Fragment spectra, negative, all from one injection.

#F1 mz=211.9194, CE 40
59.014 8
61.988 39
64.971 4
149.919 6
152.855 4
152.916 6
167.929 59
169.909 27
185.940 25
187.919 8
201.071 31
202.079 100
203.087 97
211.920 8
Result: Likely inorganic or metal-containing ion. tR 94 s.

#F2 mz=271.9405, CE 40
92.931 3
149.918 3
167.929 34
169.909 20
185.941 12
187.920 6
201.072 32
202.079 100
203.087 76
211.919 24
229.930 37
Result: Losses from the precursor: C2H2O to 229.930, C2H4O2 to 211.919, C3H2O3 to 185.941. Formula: undetermined. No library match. tR 94 s.

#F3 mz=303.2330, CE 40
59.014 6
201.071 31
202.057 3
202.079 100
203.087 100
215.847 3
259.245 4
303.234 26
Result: Tentative composition C20H31O2-. Some main peaks are unassigned, so the spectrum may be mixed. tR 96 s.

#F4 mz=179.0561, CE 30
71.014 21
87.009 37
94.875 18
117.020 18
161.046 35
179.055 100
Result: Likely formula C6H12O6 ([M-H]-, ion C6H11O6-). tR 97 s.
Peak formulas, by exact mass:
  71.014 C3H3O2- (C3H8O4 lost)
  87.009 C3H3O3- (C3H8O3 lost)
  117.020 C4H5O4- (C2H6O2 lost)
  161.046 C6H9O5- (H2O lost)
  179.055 C6H11O6- precursor
Candidates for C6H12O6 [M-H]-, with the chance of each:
  myo-Inositol, OC1C(O)C(O)C(O)C(O)C1O 36%
  not listed 64%

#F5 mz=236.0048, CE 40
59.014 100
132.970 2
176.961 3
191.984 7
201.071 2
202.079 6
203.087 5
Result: Ranked ion formulas (unconfirmed): C6H6NO9- (43% of fragment height). The first would be C6H7NO9 as [M-H]-. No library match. The spectrum may be mixed. tR 97 s.

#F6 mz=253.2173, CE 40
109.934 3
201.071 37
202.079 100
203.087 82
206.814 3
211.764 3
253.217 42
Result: Likely formula C16H30O2 ([M-H]-, ion C16H29O2-). Some main peaks are unassigned, so the spectrum may be mixed. tR 97 s.

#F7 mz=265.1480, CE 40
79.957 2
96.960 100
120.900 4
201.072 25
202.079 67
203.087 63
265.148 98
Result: [M-H]- of C12H26O4S; probably Dodecyl sulfate, CCCCCCCCCCCCOS(=O)(=O)O or a near isomer. tR 97 s.

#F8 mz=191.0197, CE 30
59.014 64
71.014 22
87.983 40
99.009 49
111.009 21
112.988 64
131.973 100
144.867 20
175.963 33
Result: The ion is C6H7O7-. The spectrum may be mixed. tR 98 s.
Peak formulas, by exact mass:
  59.014 C2H3O2- (C4H4O5 lost)
  71.014 C3H3O2- (C3H4O5 lost)
  99.009 C4H3O3- (C2H4O4 lost)
  111.009 C5H3O3- (CH4O4 lost)
  112.988 C4HO4- (C2H6O3 lost)

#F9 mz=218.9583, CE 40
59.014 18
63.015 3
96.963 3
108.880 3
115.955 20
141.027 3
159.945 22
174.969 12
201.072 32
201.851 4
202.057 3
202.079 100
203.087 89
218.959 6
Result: Losses from the precursor: CO2 to 174.969. Formula: undetermined. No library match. tR 98 s.

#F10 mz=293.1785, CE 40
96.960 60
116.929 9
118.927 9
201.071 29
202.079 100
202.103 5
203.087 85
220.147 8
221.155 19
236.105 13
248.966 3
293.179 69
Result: Likely copper adduct ion: CuC14H32NO-. tR 98 s.

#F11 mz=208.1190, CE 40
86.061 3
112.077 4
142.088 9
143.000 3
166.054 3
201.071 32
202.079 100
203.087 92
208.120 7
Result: Tentative composition C8H18NO5-. Some main peaks are unassigned, so the spectrum may be mixed. tR 98 s.

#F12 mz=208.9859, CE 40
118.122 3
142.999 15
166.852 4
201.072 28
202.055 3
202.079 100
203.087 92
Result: The ion is C6H6ClO6-. This ion alone may not settle the call. Some main peaks are unassigned, so the spectrum may be mixed. tR 99 s.

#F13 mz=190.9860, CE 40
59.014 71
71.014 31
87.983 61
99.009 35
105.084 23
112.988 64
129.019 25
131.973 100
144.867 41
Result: Likely inorganic or metal-containing ion. This scan alone may not settle the call. The spectrum may be mixed. tR 99 s.

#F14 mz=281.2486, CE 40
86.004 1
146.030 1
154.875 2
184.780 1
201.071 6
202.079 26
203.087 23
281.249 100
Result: The ion is C18H33O2-. tR 99 s.

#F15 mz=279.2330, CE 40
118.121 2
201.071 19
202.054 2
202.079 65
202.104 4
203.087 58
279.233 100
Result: Tentative composition C18H31O2-. Some main peaks are unassigned, so the spectrum may be mixed. tR 99 s.

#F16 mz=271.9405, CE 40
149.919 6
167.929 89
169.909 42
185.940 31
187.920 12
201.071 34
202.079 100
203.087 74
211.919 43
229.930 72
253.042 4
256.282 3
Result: Losses from the precursor: C2H2O to 229.930, C2H4O2 to 211.919, C3H2O3 to 185.940. Formula: undetermined. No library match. tR 99 s.

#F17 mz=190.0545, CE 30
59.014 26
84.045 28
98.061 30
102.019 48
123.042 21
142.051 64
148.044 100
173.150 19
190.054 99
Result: [M-H]- of C7H13NO3S, probably N-acetyl-dl-methionine, CSCCC(NC(C)=O)C(=O)O. The spectrum may be mixed. tR 100 s.
Peak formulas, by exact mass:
  59.014 C2H3O2- acetate or sugar cross-ring ion
  84.045 C4H6NO- (C3H6O2S lost)
  98.061 C5H8NO- (C2H4O2S lost)
  102.019 C3H4NO3- (C4H8S lost)
  142.051 C6H8NO3- (CH4S lost)
  148.044 C5H10NO2S- (C2H2O lost)
  190.054 C7H12NO3S- precursor
Candidates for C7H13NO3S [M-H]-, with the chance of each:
  N-acetyl-dl-methionine, CSCCC(NC(C)=O)C(=O)O 89%
  not listed 11%

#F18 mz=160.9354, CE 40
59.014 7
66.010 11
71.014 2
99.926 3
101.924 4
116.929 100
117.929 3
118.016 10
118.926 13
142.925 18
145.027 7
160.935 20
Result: Likely inorganic or metal-containing ion. tR 100 s.

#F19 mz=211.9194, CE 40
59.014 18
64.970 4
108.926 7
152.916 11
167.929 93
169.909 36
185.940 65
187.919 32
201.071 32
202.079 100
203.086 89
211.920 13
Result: Likely inorganic or metal-containing ion. tR 100 s.

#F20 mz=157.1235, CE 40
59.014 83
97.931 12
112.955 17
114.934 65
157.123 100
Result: Likely formula C9H18O2 ([M-H]-, ion C9H17O2-). tR 100 s.

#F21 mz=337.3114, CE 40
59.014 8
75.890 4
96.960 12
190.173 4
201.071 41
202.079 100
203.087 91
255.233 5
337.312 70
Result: The ion is C22H41O2-. Some main peaks are unassigned, so the spectrum may be mixed. tR 100 s.

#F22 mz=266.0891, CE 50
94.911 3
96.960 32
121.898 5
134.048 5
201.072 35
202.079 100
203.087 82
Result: Tentative composition C10H12N5O4-. Some main peaks are unassigned, so the spectrum may be mixed. The spectrum may be mixed. tR 101 s.

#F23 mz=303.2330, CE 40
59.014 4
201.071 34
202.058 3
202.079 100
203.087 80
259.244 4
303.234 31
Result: Tentative composition C20H31O2-. Some main peaks are unassigned, so the spectrum may be mixed. tR 102 s.

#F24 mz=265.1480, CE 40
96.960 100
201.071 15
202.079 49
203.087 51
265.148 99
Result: [M-H]- of C12H26O4S; probably Dodecyl sulfate, CCCCCCCCCCCCOS(=O)(=O)O or a near isomer. tR 103 s.

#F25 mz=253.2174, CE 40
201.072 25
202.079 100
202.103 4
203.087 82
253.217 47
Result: Likely formula C16H30O2 ([M-H]-, ion C16H29O2-). Some main peaks are unassigned, so the spectrum may be mixed. tR 103 s.

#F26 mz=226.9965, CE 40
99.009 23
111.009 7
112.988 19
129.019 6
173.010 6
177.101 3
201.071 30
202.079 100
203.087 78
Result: Tentative composition C6H8ClO7-. This ion alone may not settle the call. Some main peaks are unassigned, so the spectrum may be mixed. tR 103 s.

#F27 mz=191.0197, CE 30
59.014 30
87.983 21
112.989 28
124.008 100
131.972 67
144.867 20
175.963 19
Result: The ion is C6H7O7-. Some main peaks are unassigned, so the spectrum may be mixed. The spectrum may be mixed. tR 104 s.

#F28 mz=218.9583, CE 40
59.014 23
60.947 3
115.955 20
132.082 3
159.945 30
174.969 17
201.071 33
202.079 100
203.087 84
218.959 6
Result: Losses from the precursor: CO2 to 174.969. Formula: undetermined. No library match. tR 104 s.

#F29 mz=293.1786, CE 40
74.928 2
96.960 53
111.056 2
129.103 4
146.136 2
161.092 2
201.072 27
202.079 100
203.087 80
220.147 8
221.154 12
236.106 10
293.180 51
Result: Likely copper adduct ion: CuC14H32NO-. tR 104 s.

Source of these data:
Mass spectrometer: Thermo Orbitrap Exploris 120
Sample: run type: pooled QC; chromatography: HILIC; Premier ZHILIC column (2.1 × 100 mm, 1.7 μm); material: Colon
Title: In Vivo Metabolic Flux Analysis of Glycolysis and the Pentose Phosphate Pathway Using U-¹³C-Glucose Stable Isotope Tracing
